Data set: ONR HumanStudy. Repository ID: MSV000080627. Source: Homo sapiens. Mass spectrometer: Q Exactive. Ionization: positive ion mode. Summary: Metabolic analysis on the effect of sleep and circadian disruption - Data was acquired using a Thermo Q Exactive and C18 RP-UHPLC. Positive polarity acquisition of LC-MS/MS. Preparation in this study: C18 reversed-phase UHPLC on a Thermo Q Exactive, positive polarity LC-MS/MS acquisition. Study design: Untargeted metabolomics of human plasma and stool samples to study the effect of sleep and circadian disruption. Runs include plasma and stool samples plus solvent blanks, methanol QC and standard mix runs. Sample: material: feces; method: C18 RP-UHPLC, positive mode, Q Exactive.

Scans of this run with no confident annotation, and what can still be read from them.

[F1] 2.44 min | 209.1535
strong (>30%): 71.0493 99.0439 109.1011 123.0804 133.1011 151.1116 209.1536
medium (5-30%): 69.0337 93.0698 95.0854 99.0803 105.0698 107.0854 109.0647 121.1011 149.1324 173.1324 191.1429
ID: Ion C13H21O2+, likely [M+H]+ of C13H20O2; structure open. Estimated probability 0.80.
Peak assignments: 69.0337 C4H5O+; 71.0493 C4H7O+; 93.0698 C7H9+; 95.0854 C7H11+; 99.0439 C5H7O2+; 99.0803 C6H11O+; 105.0698 C8H9+; 107.0854 C8H11+; 109.0647 C7H9O+; 109.1011 C8H13+; 133.1011 C10H13+ (C3H8O2 lost); 149.1324 C11H17+ (C2H4O2 lost); 151.1116 C10H15O+ (C3H6O lost); 173.1324 C13H17+ (2 H2O lost); 191.1429 C13H19O+ (H2O lost); 209.1536 precursor
Ranked candidates for C13H20O2 [M+H]+: CC(=O)C=CC12OC1(C)CCCC2(C)C (0.22); 3,5,5-trimethyl-4-(3-oxobutyl)cyclohex-2-en-1-one, CC(=O)CCC1C(C)=CC(=O)CC1(C)C (0.09); something else (0.69)

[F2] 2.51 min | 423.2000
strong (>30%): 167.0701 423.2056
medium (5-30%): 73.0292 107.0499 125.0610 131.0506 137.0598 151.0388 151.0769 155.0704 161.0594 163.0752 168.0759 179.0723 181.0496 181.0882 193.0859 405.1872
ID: Tentatively 5,5'-Dimethoxysecoisolariciresinol, COc1cc(CC(CO)C(CO)Cc2cc(OC)c(O)c(OC)c2)cc(OC)c1O (C22H30O8, [M+H]+). Class: Dibenzylbutane lignans. Estimated probability 0.52.
Peak assignments: 73.0292 C3H5O2+; 107.0499 C7H7O+; 125.0610 C7H9O2+; 131.0506 C9H7O+; 137.0598 C8H9O2+; 151.0388 C8H7O3+; 155.0704 C8H11O3+; 161.0594 C10H9O2+; 163.0752 C10H11O2+; 167.0701 C9H11O3+; 181.0496 C9H9O4+; 193.0859 C11H13O3+; 405.1872 C22H29O7+ (H2O lost); 423.2056 precursor
Ranked candidates for C22H30O8 [M+H]+: 5,5'-Dimethoxysecoisolariciresinol, COc1cc(CC(CO)C(CO)Cc2cc(OC)c(O)c(OC)c2)cc(OC)c1O (0.52); COc1cc(CC(O)C(O)CC(O)CCc2cc(OC)c(O)c(OC)c2)ccc1O (0.04); something else (0.44)

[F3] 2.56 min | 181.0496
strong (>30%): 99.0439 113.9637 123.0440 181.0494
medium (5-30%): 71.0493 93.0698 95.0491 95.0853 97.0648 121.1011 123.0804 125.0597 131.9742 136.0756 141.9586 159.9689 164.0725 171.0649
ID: Ion formula C9H9O4+; adduct and structure open. Possibly formed in the source.

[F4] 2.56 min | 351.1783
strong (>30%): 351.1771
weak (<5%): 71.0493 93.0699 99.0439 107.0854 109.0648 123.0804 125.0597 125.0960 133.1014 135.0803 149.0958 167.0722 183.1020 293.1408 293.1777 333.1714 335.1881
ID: Ion C17H28NaO6+, likely [M+Na]+ of C17H28O6; structure open. This scan alone may not settle the call. Estimated probability 0.74.
Peak assignments: 71.0493 C4H7O+; 93.0699 C7H9+; 99.0439 C5H7O2+; 107.0854 C8H11+; 109.0648 C7H9O+; 125.0597 C7H9O2+; 133.1014 C10H13+; 183.1020 C10H15O3+; 351.1771 precursor

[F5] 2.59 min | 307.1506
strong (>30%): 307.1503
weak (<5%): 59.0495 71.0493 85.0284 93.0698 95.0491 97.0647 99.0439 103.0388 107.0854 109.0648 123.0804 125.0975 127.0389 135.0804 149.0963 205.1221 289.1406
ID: Best ion formula, uncertain: C15H24NaO5+. Estimated probability 0.68.
Peak assignments: 59.0495 C3H7O+; 71.0493 C4H7O+; 85.0284 C4H5O2+; 93.0698 C7H9+; 95.0491 C6H7O+; 97.0647 C6H9O+; 99.0439 C5H7O2+; 103.0388 C4H7O3+; 107.0854 C8H11+; 109.0648 C7H9O+; 127.0389 C6H7O3+; 205.1221 C13H17O2+; 289.1406 C15H22NaO4+ (H2O lost); 307.1503 precursor

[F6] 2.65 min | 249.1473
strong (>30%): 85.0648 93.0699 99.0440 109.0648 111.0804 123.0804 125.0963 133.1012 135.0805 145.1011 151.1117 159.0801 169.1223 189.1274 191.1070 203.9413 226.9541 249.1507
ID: Ion C15H21O3+, likely [M+H]+ of C15H20O3; structure open. Estimated probability 0.74.
Peak assignments: 85.0648 C5H9O+; 93.0699 C7H9+; 99.0440 C5H7O2+; 109.0648 C7H9O+; 111.0804 C7H11O+; 133.1012 C10H13+; 145.1011 C11H13+; 151.1117 C10H15O+ (C5H6O2 lost); 159.0801 C11H11O+ (C4H10O2 lost); 169.1223 C10H17O2+ (C5H4O lost); 189.1274 C13H17O+ (C2H4O2 lost); 191.1070 C12H15O2+ (C3H6O lost); 249.1507 precursor

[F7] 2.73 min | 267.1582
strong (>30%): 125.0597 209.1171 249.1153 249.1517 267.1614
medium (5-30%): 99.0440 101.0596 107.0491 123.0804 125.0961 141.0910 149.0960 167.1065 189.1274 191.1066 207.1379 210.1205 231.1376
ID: Ion C15H23O4+, likely [M+H]+ of C15H22O4; structure open. Estimated probability 0.80.
Peak assignments: 99.0440 C5H7O2+; 101.0596 C5H9O2+; 107.0491 C7H7O+; 125.0597 C7H9O2+; 141.0910 C8H13O2+; 167.1065 C10H15O2+; 189.1274 C13H17O+ (C2H6O3 lost); 191.1066 C12H15O2+ (C3H8O2 lost); 207.1379 C13H19O2+ (C2H4O2 lost); 209.1171 C12H17O3+ (C3H6O lost); 231.1376 C15H19O2+ (2 H2O lost); 267.1614 precursor

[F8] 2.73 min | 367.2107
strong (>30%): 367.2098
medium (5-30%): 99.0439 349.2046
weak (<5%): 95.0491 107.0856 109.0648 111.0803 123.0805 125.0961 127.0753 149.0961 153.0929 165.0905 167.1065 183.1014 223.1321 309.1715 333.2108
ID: Best ion formula, uncertain: C18H32NaO6+. Estimated probability 0.77.
Peak assignments: 95.0491 C6H7O+; 99.0439 C5H7O2+; 107.0856 C8H11+; 109.0648 C7H9O+; 111.0803 C7H11O+; 127.0753 C7H11O2+; 165.0905 C10H13O2+; 167.1065 C10H15O2+; 183.1014 C10H15O3+; 367.2098 precursor

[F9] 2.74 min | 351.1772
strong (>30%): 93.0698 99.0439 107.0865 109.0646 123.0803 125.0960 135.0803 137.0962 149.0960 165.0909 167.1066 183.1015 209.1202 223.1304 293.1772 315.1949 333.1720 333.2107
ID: Low-mass fragments fit 107.0865 C8H11+, 93.0698 C7H9+. Tentative formulas, best first: C19H27O6+ 0.09.

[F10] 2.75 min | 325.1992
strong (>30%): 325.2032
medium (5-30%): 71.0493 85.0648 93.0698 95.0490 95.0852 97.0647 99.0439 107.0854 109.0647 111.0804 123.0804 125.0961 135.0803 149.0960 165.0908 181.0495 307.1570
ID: Ion C18H29O5+, likely [M+H]+ of C18H28O5; structure open. Estimated probability 0.86.
Peak assignments: 71.0493 C4H7O+; 85.0648 C5H9O+; 93.0698 C7H9+; 95.0490 C6H7O+; 95.0852 C7H11+; 97.0647 C6H9O+; 99.0439 C5H7O2+; 107.0854 C8H11+; 109.0647 C7H9O+; 111.0804 C7H11O+; 165.0908 C10H13O2+; 181.0495 C9H9O4+; 325.2032 precursor

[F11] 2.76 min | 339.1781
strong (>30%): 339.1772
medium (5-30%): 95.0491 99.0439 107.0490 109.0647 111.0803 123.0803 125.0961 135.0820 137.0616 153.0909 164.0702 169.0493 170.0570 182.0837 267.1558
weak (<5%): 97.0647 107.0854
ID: Best ion formula, uncertain: C18H27O6+. This spectrum alone may not be enough to confirm it. Estimated probability 0.54.
Peak assignments: 95.0491 C6H7O+; 97.0647 C6H9O+; 99.0439 C5H7O2+; 107.0490 C7H7O+; 107.0854 C8H11+; 109.0647 C7H9O+; 111.0803 C7H11O+; 153.0909 C9H13O2+; 169.0493 C8H9O4+; 339.1772 precursor
Ranked candidates for C18H26O6 [M+H]+: bis(3-hydroxy-2,2-dimethylpropyl) benzene-1,4-dicarboxylate, CC(C)(CO)COC(=O)c1ccc(C(=O)OCC(C)(C)CO)cc1 (0.08); bis(5-hydroxypentyl) benzene-1,4-dicarboxylate, O=C(OCCCCCO)c1ccc(C(=O)OCCCCCO)cc1 (0.05); something else (0.87)

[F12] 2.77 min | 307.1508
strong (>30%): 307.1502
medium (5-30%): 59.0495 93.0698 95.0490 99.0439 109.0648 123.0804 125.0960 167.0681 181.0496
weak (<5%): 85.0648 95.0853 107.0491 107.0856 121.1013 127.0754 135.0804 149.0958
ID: Low-mass fragments fit 107.0856 C8H11+, 93.0698 C7H9+, 59.0495 C3H7O+. Tentative formulas, best first: C17H23O5+ 0.12.

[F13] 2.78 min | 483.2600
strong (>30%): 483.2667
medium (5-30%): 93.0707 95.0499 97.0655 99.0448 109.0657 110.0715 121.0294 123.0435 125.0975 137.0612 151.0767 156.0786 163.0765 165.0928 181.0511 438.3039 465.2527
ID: Losses from the precursor: H2O to 465.2527. Low-mass fragments fit 93.0707 C7H9+.

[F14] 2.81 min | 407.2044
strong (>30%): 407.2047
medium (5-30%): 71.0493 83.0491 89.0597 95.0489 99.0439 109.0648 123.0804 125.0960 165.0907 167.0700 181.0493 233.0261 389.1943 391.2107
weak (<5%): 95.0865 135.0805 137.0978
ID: Ion C20H32NaO7+, likely [M+Na]+ of C20H32O7; structure open. This scan alone may not settle the call. Estimated probability 0.87.
Peak assignments: 71.0493 C4H7O+; 83.0491 C5H7O+; 89.0597 C4H9O2+; 95.0489 C6H7O+; 95.0865 C7H11+; 99.0439 C5H7O2+; 109.0648 C7H9O+; 165.0907 C10H13O2+; 167.0700 C9H11O3+; 181.0493 C9H9O4+; 389.1943 C20H30NaO6+ (H2O lost); 407.2047 precursor

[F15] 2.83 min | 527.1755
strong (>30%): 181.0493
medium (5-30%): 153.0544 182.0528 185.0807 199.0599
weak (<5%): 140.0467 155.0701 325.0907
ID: Tentatively COc1cc(C(=O)OCC2OC(Oc3cc(OC)c(OC)c(OC)c3)C(O)C(O)C2O)cc(OC)c1O or a related isomer (C24H30O13, [M+H]+). Class: Tannins. Estimated probability 0.53.
Peak assignments: 153.0544 C8H9O3+; 155.0701 C8H11O3+; 181.0493 C9H9O4+; 185.0807 C9H13O4+; 199.0599 C9H11O5+; 325.0907 C15H17O8+
Ranked candidates for C24H30O13 [M+H]+: COc1cc(C(=O)OCC2OC(Oc3cc(OC)c(OC)c(OC)c3)C(O)C(O)C2O)cc(OC)c1O (0.12); COc1cc(OC)c(OC2OC(COC(=O)c3cc(OC)c(O)c(OC)c3)C(O)C(O)C2O)c(OC)c1 (in silico) (0.04); something else (0.84)
